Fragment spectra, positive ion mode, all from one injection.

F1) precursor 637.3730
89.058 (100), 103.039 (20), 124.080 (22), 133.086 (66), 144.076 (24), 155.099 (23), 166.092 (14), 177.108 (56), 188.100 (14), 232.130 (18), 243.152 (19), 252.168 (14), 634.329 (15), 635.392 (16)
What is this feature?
Ion formula probably C36H54NaO8+. A better scan would help confirm this. Eluted at 227 s.

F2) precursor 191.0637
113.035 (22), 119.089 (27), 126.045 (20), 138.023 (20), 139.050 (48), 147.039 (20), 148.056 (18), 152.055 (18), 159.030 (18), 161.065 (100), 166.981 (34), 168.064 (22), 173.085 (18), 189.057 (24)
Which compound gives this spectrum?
Unassigned. Eluted at 151 s.

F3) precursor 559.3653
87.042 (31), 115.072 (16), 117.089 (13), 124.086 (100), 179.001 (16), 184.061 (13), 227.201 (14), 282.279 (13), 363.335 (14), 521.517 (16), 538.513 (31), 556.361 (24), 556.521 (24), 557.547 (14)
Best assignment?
Low-mass fragments fit 124.086 C6H10N3+. Eluted at 562 s.

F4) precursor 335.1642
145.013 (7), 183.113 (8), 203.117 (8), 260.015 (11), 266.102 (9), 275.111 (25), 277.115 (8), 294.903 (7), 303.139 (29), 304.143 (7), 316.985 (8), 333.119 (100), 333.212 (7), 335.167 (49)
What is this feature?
Low-mass fragments fit 145.013 C5H5O5+. Eluted at 145 s.

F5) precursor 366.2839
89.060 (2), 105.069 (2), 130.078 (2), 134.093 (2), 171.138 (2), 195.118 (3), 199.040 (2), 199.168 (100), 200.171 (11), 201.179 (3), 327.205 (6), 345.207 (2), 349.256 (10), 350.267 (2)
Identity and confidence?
Tentatively 2-[2-[2-(2-hydroxyethoxy)ethoxy]ethoxy]ethyl decanoate, CCCCCCCCCC(=O)OCCOCCOCCOCCO or a related isomer (C18H36O6, [M+NH4]+). Class: Fatty Acyls. (p = 0.51). Eluted at 339 s.
Structure candidates for C18H36O6 [M+NH4]+, most likely first: 43% 2-[2-[2-(2-hydroxyethoxy)ethoxy]ethoxy]ethyl decanoate, CCCCCCCCCC(=O)OCCOCCOCCOCCO; 57% something else

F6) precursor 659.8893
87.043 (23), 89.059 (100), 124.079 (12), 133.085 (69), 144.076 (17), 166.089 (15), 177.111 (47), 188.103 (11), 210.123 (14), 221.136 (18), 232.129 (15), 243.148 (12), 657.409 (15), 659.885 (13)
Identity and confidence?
Low-mass fragments fit 144.076 C5H10N3O2+, 89.059 C4H9O2+, 87.043 C4H7O2+. Commonly read as 89.059 (polyethylene glycol unit), though other structures fit. Eluted at 227 s.

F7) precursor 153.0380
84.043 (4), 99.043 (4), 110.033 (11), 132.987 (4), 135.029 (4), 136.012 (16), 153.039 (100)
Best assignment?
Losses from the precursor: NH3 to 136.012, HNCO to 110.033. Eluted at 32 s.

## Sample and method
Organism: Homo sapiens
Mass spectrometer: maXis impact HD
Preparation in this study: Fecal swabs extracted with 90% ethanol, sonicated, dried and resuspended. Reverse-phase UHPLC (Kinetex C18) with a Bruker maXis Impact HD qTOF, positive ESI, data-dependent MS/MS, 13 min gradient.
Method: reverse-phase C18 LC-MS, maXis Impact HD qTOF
Material: stool (fecal swab)
Extract: 90% ethanol-water
Project: American Gut Phase 1 - Metabolomics
Tags: human, stool, fecal, metabolome
MassIVE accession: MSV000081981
